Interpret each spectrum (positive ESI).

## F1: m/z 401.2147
mz:95.0864 int:54 C7H11+
mz:115.0768 int:32
mz:121.1026 int:33
mz:123.0824 int:34
mz:151.0406 int:36
mz:163.1138 int:38
mz:183.1176 int:30
mz:207.0676 int:113
mz:224.9426 int:36
mz:232.9321 int:105
mz:250.9415 int:46
mz:329.1937 int:763
mz:330.2029 int:121
mz:331.2090 int:208 C15H32NaO6+ (loss of C3H2O2)
mz:339.1603 int:33
mz:384.1915 int:35
mz:395.3058 int:32
mz:401.2157 int:1000 C18H34NaO8+ (precursor)
-> Tentative composition C18H34NaO8+. Estimated probability 0.57. It comes off at 3.3 min.

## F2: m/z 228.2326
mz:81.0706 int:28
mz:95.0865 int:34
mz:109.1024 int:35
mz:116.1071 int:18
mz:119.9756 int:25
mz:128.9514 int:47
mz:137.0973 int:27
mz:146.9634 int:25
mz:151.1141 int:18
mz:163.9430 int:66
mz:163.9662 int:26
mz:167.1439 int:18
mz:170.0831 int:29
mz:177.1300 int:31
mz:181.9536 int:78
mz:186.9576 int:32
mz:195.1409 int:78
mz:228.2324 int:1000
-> Tentative composition C14H30NO+. It comes off at 3.4 min.

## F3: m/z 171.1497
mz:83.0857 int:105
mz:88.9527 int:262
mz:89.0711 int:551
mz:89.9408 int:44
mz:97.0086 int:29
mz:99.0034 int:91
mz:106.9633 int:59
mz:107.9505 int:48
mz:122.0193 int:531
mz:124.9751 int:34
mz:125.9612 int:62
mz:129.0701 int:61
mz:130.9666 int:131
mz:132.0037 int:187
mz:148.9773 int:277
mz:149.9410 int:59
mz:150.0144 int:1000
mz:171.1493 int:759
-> Tentative composition C9H19N2O+. The call may need more than this one scan. Some main peaks are unassigned, so the spectrum may be mixed. It comes off at 3.4 min.

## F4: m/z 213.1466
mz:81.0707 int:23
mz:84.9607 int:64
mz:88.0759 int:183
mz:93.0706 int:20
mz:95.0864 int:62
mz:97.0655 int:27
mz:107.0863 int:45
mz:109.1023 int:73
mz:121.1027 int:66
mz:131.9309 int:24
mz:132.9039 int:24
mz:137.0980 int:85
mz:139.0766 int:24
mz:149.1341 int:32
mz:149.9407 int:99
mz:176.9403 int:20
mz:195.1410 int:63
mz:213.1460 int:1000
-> Fragments with one fitting formula: 139.0766 C8H11O2+. Formula: undetermined. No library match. It comes off at 3.4 min.

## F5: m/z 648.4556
mz:87.0450 int:145 C4H7O2+
mz:89.0598 int:1000 C4H9O2+
mz:90.0638 int:40
mz:117.0917 int:26
mz:131.0714 int:31
mz:133.0860 int:566 C6H13O3+
mz:134.0904 int:26
mz:140.0693 int:27
mz:177.1122 int:320 C8H17O4+
mz:221.1415 int:25
mz:283.1769 int:40
mz:323.2101 int:30
mz:564.2371 int:22
-> C30H66NO13+; most likely C30H62O13 as [M+NH4]+. No structure assigned. Estimated probability 0.78. It comes off at 3.5 min.
Structure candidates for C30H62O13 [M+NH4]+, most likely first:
CC(CO)OCC(C)OCC(C)OCC(C)OCC(C)OCC(C)OCCOCCOCCOCCOCCOCCO (in silico) (0.10)
CCCCCCOCCOCCOCCOCCOCCOCCOCCOCCOCCOCCOCCOCCO (0.03)
not listed (0.87)

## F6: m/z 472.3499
mz:87.0443 int:73 C4H7O2+
mz:89.0598 int:1000 C4H9O2+
mz:90.0641 int:52
mz:117.0923 int:40
mz:133.0876 int:50
mz:147.1017 int:378 C7H15O3+
mz:148.1061 int:22
mz:205.1467 int:118 C13H19NO+•
mz:447.3538 int:40
-> C22H50NO9+; most likely C22H46O9 as [M+NH4]+. No structure assigned. Likely class: Organooxygen compounds. Estimated probability 0.77. It comes off at 3.3 min.
Structure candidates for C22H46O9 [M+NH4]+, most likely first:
CC(CO)OCC(C)OCC(C)OCC(C)OCC(C)OCC(C)OCCOCCO (in silico) (0.14)
not listed (0.86)

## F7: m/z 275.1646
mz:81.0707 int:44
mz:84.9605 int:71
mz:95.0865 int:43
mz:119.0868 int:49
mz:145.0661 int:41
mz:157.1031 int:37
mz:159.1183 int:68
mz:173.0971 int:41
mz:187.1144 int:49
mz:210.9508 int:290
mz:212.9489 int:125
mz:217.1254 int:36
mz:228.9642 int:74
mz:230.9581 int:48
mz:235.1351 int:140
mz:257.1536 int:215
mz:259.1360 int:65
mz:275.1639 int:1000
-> Ion formula C17H23O3+; adduct and structure open. A better scan would help confirm this. It comes off at 3.3 min.

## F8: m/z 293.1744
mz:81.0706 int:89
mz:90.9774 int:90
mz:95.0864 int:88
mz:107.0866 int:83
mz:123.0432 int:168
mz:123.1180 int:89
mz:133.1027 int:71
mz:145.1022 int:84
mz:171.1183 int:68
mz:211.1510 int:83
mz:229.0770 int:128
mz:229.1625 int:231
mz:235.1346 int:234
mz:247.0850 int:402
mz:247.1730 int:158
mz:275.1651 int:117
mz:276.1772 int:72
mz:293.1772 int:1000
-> Ion formula C17H25O4+; adduct and structure open. A better scan would help confirm this. It comes off at 3.4 min.

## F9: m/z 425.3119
mz:99.0804 int:60 C6H11O+
mz:101.0972 int:38
mz:115.0755 int:63 C6H11O2+
mz:117.0911 int:1000 C6H13O2+
mz:118.0958 int:59
mz:135.1032 int:22
mz:140.0702 int:56
mz:175.1331 int:256 C9H19O3+
mz:176.1387 int:22
mz:232.9280 int:53
mz:233.1786 int:56
mz:250.9423 int:26
mz:251.1881 int:22
-> Tentatively PPG (7), CC(O)COC(C)COC(C)COC(C)COC(C)COC(C)COC(C)CO (C21H44O8, [M+H]+). Estimated probability 0.68. It comes off at 3.5 min.
Structure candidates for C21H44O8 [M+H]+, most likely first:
PPG (7), CC(O)COC(C)COC(C)COC(C)COC(C)COC(C)COC(C)CO (0.68)
CC(O)COCC(C)OCC(C)OCC(C)OCC(C)OCC(C)OCC(C)O (0.07)
OCCCOCCCOCCCOCCCOCCCOCCCOCCCO (0.06)
not listed (0.19)

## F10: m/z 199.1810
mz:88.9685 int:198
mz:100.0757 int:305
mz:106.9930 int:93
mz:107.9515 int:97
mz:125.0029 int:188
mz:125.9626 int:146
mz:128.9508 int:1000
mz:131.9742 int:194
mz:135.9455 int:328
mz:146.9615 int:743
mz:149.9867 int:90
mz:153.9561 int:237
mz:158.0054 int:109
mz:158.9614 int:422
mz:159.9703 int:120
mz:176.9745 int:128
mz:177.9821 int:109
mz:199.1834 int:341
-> Tentative composition C11H23N2O+. The call may need more than this one scan. Some main peaks are unassigned, so the spectrum may be mixed. It comes off at 3.5 min.

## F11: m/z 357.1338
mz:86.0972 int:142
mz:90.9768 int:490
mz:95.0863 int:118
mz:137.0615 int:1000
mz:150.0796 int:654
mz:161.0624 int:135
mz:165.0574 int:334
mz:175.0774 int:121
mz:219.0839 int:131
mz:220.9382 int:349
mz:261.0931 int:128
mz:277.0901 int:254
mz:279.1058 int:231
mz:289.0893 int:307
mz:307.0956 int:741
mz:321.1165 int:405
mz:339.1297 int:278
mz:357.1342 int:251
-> Fragments with one fitting formula: 95.0863 C7H11+, 86.0972 C5H12N+. Formula: undetermined. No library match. It comes off at 3.4 min.

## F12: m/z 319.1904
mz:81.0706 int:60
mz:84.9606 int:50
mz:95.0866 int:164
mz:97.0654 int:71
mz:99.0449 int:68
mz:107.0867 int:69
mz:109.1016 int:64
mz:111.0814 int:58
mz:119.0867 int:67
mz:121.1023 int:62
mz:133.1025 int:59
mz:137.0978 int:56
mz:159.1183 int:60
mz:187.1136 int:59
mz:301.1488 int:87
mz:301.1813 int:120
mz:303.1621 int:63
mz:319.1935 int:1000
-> Fragments with one fitting formula: 121.1023 C9H13+, 119.0867 C9H11+, 111.0814 C7H11O+, 109.1016 C8H13+, 107.0867 C8H11+, 99.0449 C5H7O2+, 97.0654 C6H9O+, 95.0866 C7H11+, 81.0706 C6H9+. Formula: undetermined. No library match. It comes off at 3.4 min.

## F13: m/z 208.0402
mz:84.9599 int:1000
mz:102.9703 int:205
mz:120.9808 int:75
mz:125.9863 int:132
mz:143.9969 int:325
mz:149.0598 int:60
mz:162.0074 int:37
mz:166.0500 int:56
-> Reads as calcium adduct ion (CaC7H10N3O2+). Estimated probability 0.80. It comes off at 3.5 min.

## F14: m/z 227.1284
mz:79.0550 int:138 C6H7+
mz:81.0708 int:214 C6H9+
mz:84.9601 int:270
mz:90.9768 int:411
mz:93.0699 int:219 C7H9+
mz:95.0866 int:312 C7H11+
mz:107.0856 int:223 C8H11+
mz:109.1013 int:385 C8H13+
mz:121.1024 int:195 C9H13+
mz:135.1168 int:551 C10H15+ (loss of C2H4O4)
mz:145.1012 int:328 C11H13+ (loss of CH6O4)
mz:162.0096 int:170
mz:163.1120 int:1000 C11H15O+ (loss of CH2O2 + H2O)
mz:163.9407 int:303
mz:164.1175 int:145
mz:181.1250 int:163
mz:181.9532 int:193
mz:227.1281 int:959 C12H19O4+ (precursor)
-> C12H19O4+; most likely C12H18O4 as [M+H]+. No structure assigned. Estimated probability 0.86. It comes off at 3.3 min.

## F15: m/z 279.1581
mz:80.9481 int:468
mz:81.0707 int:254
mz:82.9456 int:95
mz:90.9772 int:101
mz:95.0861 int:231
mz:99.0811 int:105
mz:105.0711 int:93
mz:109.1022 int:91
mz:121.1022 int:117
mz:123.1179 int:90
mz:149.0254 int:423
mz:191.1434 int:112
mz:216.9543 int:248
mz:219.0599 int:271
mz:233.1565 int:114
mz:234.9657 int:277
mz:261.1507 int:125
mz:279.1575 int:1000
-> Ion formula C16H23O4+; adduct and structure open. A better scan would help confirm this. It comes off at 3.5 min.

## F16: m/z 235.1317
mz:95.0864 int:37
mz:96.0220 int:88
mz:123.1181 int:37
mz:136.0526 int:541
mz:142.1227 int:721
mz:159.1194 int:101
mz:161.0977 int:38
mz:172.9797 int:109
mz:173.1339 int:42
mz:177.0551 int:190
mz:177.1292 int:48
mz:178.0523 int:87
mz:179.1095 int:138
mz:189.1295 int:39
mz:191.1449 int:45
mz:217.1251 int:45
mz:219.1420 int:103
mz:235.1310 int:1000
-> Tentative composition C14H19O3+. A better scan would help confirm this. It comes off at 3.3 min.

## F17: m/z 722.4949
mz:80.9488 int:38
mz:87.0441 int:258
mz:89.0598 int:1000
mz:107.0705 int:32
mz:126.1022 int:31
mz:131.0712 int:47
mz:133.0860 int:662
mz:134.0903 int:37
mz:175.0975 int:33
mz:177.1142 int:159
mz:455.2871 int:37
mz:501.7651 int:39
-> Fragments with one fitting formula: 89.0598 C4H9O2+, 87.0441 C4H7O2+. Formula: undetermined. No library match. It comes off at 3.4 min.

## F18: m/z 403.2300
mz:81.0706 int:64 C6H9+
mz:93.0707 int:58 C7H9+
mz:95.0862 int:81 C7H11+
mz:119.0867 int:45 C9H11+
mz:123.0817 int:57 C8H11O+
mz:123.1185 int:45
mz:127.1124 int:45 C8H15O+
mz:151.0405 int:95
mz:163.0769 int:46
mz:173.0982 int:48
mz:179.0728 int:49
mz:207.0674 int:94
mz:232.9308 int:85
mz:331.2093 int:636
mz:332.2183 int:69
mz:341.1805 int:52
mz:387.2344 int:63
mz:403.2314 int:1000 C18H36NaO8+ (precursor)
-> C18H36NaO8+; most likely C18H36O8 as [M+Na]+. No structure assigned. A better scan would help confirm this. Estimated probability 0.84. It comes off at 3.3 min.
Structure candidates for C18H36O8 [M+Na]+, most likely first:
CCC(C)COCCOCCOCCOCCOCCOCCC(=O)O (0.35)
CCCCCOCCOCCOCCOCCOCCOCCC(=O)O (0.23)
CC(O)COC(C)COC(C)COC(C)COC(C)COCCC(=O)O (0.03)
not listed (0.39)

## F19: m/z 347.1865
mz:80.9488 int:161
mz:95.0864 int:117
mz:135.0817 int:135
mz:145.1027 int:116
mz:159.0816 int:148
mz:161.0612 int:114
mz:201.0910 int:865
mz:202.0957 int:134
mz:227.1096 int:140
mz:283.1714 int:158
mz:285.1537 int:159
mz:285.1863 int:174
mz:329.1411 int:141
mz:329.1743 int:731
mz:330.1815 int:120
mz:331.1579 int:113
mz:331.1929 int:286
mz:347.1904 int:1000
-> Precursor loses H2O to 329.1743, CH2O2 + H2O to 283.1714. Fragments with one fitting formula: 135.0817 C9H11O+, 95.0864 C7H11+. Formula: undetermined. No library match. It comes off at 3.4 min.

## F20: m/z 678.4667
mz:87.0442 int:211 C4H7O2+
mz:89.0599 int:1000 C4H9O2+
mz:110.0311 int:21
mz:117.0925 int:26
mz:129.0927 int:22
mz:131.0715 int:30
mz:133.0862 int:671 C6H13O3+
mz:134.0900 int:36
mz:172.8326 int:24
mz:175.0987 int:44
mz:177.1126 int:186 C8H17O4+
mz:230.9733 int:23
mz:316.0084 int:26
mz:647.5796 int:37
-> C31H68NO14+; most likely C31H64O14 as [M+NH4]+. No structure assigned. Likely class: Organooxygen compounds. A better scan would help confirm this. Estimated probability 0.87. It comes off at 3.4 min.

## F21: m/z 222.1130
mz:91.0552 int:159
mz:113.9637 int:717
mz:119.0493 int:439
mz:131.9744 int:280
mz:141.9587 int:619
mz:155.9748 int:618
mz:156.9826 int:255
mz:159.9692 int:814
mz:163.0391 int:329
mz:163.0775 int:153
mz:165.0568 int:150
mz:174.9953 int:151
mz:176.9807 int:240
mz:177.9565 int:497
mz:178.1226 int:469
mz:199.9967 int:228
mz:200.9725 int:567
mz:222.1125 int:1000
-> Tentative composition C12H16NO3+. A better scan would help confirm this. Some main peaks are unassigned, so the spectrum may be mixed. It comes off at 3.5 min.

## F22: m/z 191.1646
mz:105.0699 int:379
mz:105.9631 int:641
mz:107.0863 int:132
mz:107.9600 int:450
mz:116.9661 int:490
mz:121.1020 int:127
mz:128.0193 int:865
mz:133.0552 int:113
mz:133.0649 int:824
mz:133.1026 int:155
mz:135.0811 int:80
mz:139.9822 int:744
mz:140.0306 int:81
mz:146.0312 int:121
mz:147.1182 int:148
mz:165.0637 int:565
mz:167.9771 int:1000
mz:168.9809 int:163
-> Formula: undetermined. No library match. It comes off at 3.4 min.

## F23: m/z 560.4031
mz:87.0449 int:48 C4H7O2+
mz:89.0599 int:1000 C4H9O2+
mz:90.0640 int:51
mz:117.0921 int:31
mz:131.0714 int:38
mz:133.0860 int:279 C6H13O3+
mz:177.1123 int:404 C8H17O4+
mz:178.1184 int:46
mz:195.1252 int:36
mz:235.1579 int:82
mz:447.3544 int:42
-> C26H58NO11+; most likely C26H54O11 as [M+NH4]+. No structure assigned. Estimated probability 0.79. It comes off at 3.4 min.
Structure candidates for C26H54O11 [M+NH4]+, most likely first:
CC(CO)OCC(C)OCC(C)OCC(C)OCC(C)OCC(C)OCCOCCOCCOCCO (in silico) (0.12)
CC(O)COC(C)COC(C)COC(C)COC(C)COC(C)COCCOCCOCCOCCO (in silico) (0.04)
not listed (0.84)

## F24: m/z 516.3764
mz:87.0451 int:45 C4H7O2+
mz:89.0598 int:552 C4H9O2+
mz:133.0860 int:1000 C6H13O3+
mz:134.0912 int:60
mz:140.0699 int:38
mz:191.1280 int:145 C9H19O4+
-> Tentative composition C24H54NO10+. Estimated probability 0.75. It comes off at 3.4 min.
Structure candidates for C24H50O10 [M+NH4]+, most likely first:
CC(CO)OCC(C)OCC(C)OCC(C)OCC(C)OCC(C)OCCOCCOCCO (in silico) (0.15)
not listed (0.85)

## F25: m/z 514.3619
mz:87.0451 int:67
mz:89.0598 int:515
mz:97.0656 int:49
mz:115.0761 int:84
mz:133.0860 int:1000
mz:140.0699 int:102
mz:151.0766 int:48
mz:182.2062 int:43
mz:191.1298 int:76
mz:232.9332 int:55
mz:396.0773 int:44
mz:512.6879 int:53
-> Fragments with one fitting formula: 115.0761 C6H11O2+, 89.0598 C4H9O2+, 87.0451 C4H7O2+. Formula: undetermined. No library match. It comes off at 3.5 min.

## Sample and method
Organism or sample type: Zea mays with Bacillus subtilis
Instrument: Q-Exactive
Preparation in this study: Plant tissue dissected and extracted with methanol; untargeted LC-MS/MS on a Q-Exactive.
Treatment: Bacillus subtilis inoculation
Extract: methanol
Material: corn plant tissue
Project: Corn-Bacillus Interaction V
Repository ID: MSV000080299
